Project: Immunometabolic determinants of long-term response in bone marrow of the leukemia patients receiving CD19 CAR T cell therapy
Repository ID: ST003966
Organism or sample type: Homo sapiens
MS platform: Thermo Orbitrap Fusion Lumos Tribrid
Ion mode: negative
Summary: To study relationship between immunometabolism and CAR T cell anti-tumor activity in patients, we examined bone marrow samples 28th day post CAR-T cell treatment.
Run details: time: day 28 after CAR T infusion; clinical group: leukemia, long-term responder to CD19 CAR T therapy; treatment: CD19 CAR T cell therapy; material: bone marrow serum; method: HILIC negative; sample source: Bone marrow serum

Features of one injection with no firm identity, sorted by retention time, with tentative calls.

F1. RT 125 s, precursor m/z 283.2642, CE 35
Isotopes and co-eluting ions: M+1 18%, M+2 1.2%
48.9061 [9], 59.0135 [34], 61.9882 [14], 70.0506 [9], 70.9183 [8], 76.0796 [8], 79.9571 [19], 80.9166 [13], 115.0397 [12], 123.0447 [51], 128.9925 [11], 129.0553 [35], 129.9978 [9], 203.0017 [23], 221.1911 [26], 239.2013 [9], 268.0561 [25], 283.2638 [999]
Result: The ion is C18H35O2-.

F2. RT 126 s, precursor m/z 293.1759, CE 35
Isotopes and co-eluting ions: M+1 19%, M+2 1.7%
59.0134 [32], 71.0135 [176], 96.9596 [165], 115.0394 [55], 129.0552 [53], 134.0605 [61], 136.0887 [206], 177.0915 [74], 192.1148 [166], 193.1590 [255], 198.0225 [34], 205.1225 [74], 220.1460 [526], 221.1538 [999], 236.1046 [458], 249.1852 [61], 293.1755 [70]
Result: [M-H]- of C17H26O4; probably CC(C)(C)C1=CC(O)(CCC(=O)O)C=C(C(C)(C)C)C1=O or a near isomer. Likely class: Prenol lipids. (p = 0.82).
Assigned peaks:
  m/z 71.0135 C3H3O2-
  m/z 115.0394 C5H7O3-
  m/z 129.0552 C6H9O3-
  m/z 136.0887 C9H12O-•
  m/z 177.0915 C11H13O2-
  m/z 192.1148 C12H16O2-•
  m/z 193.1590 C13H21O-
  m/z 205.1225 C13H17O2- loss of C4H8O2
  m/z 220.1460 C14H20O2-•
  m/z 221.1538 C14H21O2- loss of C3H4O2
  m/z 236.1046 C13H16O4-•
  m/z 249.1852 C16H25O2- loss of CO2
  m/z 293.1755 C17H25O4- (precursor)
Structure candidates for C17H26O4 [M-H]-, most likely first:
  CC(C)(C)C1=CC(O)(CCC(=O)O)C=C(C(C)(C)C)C1=O (0.48)
  none of these (0.52)

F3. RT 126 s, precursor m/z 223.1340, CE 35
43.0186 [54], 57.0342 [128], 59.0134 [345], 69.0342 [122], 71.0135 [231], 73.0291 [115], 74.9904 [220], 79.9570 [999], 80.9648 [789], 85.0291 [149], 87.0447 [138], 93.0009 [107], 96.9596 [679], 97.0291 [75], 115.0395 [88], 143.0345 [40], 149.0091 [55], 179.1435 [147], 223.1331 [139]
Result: C13H19O3-; most likely C13H20O3 as [M-H]-. No structure assigned. Some main peaks are unassigned, so the spectrum may be mixed. The spectrum may be mixed.

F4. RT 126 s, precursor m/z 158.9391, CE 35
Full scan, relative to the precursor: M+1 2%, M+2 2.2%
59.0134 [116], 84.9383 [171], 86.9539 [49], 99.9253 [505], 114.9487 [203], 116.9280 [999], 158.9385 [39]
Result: Likely inorganic or metal-containing ion. (p = 0.80)

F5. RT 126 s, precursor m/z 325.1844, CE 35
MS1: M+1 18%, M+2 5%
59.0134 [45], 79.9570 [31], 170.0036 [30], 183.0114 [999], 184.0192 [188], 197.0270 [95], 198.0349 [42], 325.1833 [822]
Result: [M-H]- of C18H30O3S; a weak lead is 4-dodecan-6-ylbenzenesulfonic acid, CCCCCCC(CCCCC)c1ccc(S(=O)(=O)O)cc1 or something close to it. Likely class: Benzene and substituted derivatives. (p = 0.52).
Assigned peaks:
  m/z 59.0134 C2H3O2-
  m/z 183.0114 C8H7O3S-
  m/z 184.0192 C8H8O3S-•
  m/z 197.0270 C9H9O3S-
  m/z 325.1833 C18H29O3S- (precursor)
Structure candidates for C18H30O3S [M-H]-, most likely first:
  4-dodecan-3-ylbenzenesulfonic acid, CCCCCCCCCC(CC)c1ccc(S(=O)(=O)O)cc1 (0.30)
  4-dodecan-2-ylbenzenesulfonic acid, CCCCCCCCCCC(C)c1ccc(S(=O)(=O)O)cc1 (0.09)
  4-dodecan-6-ylbenzenesulfonic acid, CCCCCCC(CCCCC)c1ccc(S(=O)(=O)O)cc1 (0.03)
  4-(4,6,8-trimethylnonan-3-yl)benzenesulfonic acid, CCC(c1ccc(S(=O)(=O)O)cc1)C(C)CC(C)CC(C)C (0.03)
  none of these (0.55)

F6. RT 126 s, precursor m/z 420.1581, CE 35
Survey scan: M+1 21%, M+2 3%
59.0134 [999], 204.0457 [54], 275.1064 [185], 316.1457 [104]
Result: [M+CH3COO]- of C18H20FN3O4; best candidate, uncertain: Levofloxacin, CC1COc2c(N3CCN(C)CC3)c(F)cc3c(=O)c(C(=O)O)cn1c23. Likely class: Quinolines and derivatives. (p = 0.56).
Assigned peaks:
  m/z 59.0134 C2H3O2-
  m/z 204.0457 C11H7FNO2-
  m/z 275.1064 C19H15O2-
  m/z 316.1457 C17H19FN3O2-
Structure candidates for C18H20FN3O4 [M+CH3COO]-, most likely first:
  Levofloxacin, CC1COc2c(N3CCN(C)CC3)c(F)cc3c(=O)c(C(=O)O)cn1c23 (0.56)
  CC1CN(c2c(F)cc3c(=O)c(C(=O)O)cn(C4CC4)c3c2O)CCN1 (0.09)
  CC1CN(c2cc3c(c(O)c2F)c(=O)c(C(=O)O)cn3C2CC2)CCN1 (0.06)
  CC1CN(c2c(F)cc3c(=O)c(C(=O)O)cn4c3c2OCC4C)CCN1 (0.05)
  none of these (0.24)

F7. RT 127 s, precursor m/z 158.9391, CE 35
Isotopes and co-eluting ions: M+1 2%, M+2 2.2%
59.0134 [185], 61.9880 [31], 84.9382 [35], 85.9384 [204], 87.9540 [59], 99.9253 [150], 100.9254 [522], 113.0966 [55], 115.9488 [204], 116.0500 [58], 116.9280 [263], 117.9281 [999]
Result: Likely inorganic or metal-containing ion. (p = 0.80)

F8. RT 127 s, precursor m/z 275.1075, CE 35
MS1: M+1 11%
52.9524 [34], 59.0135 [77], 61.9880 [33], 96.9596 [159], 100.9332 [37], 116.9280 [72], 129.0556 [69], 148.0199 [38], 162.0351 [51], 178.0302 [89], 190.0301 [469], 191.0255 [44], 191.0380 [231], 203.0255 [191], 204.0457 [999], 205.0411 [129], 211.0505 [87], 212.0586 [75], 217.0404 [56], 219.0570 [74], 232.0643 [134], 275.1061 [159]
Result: Low-mass fragments fit 129.0556 C6H9O3-, 59.0135 C2H3O2-.

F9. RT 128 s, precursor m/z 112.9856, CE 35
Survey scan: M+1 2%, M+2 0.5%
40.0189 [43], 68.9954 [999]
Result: [M-H]- of C2HF3O2; a weak lead is Trifluoroacetic acid, O=C(O)C(F)(F)F or something close to it. Likely class: Carboxylic acids and derivatives. (p = 0.52).
Assigned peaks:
  m/z 68.9954 CF3- loss of CO2
Structure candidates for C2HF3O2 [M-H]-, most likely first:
  Trifluoroacetic acid, O=C(O)C(F)(F)F (0.49)
  none of these (0.51)

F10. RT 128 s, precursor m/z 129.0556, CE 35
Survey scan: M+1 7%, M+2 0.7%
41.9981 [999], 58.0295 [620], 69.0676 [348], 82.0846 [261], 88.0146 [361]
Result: The ion is C6H9O3-. Some main peaks are unassigned, so the spectrum may be mixed.

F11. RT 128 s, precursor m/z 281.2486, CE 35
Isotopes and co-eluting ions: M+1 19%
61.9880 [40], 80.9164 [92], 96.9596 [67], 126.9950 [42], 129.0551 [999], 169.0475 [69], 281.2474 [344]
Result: The ion is C18H33O2-. A better scan would help confirm this. Some main peaks are unassigned, so the spectrum may be mixed.

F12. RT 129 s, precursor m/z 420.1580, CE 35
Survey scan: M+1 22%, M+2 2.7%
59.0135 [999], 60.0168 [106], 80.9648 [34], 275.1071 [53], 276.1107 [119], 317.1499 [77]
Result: [M+CH3COO]- of C18H20FN3O4; best candidate, uncertain: Levofloxacin, CC1COc2c(N3CCN(C)CC3)c(F)cc3c(=O)c(C(=O)O)cn1c23. Likely class: Quinolines and derivatives. (p = 0.54).
Assigned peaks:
  m/z 59.0135 C2H3O2-
Structure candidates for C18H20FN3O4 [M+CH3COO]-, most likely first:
  Levofloxacin, CC1COc2c(N3CCN(C)CC3)c(F)cc3c(=O)c(C(=O)O)cn1c23 (0.54)
  CC1CN(c2c(F)cc3c(=O)c(C(=O)O)cn(C4CC4)c3c2O)CCN1 (0.09)
  CC1CN(c2cc3c(c(O)c2F)c(=O)c(C(=O)O)cn3C2CC2)CCN1 (0.06)
  CC1CN(c2c(F)cc3c(=O)c(C(=O)O)cn4c3c2OCC4C)CCN1 (0.05)
  none of these (0.26)

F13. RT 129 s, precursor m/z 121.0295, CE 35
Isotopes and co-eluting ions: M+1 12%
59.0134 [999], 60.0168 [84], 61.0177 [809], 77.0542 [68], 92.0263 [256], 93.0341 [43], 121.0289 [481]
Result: C7H5O2-; most likely C7H6O2 as [M-H]-. No structure assigned.

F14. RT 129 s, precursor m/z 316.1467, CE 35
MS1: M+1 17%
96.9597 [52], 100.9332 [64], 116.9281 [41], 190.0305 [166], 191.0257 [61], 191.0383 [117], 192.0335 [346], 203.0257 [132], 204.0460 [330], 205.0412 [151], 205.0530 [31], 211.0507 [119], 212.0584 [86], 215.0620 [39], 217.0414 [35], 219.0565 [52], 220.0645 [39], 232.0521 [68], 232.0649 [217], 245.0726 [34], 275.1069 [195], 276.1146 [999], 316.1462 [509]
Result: Tentative formulas, best first: C17H19FN3O2-, score 0.13.

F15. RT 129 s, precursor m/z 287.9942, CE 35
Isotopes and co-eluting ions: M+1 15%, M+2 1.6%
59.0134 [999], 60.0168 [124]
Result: Tentative formulas, best first: C8H8N3O5P2-, score 0.14. Low-mass fragments fit 59.0134 C2H3O2-.
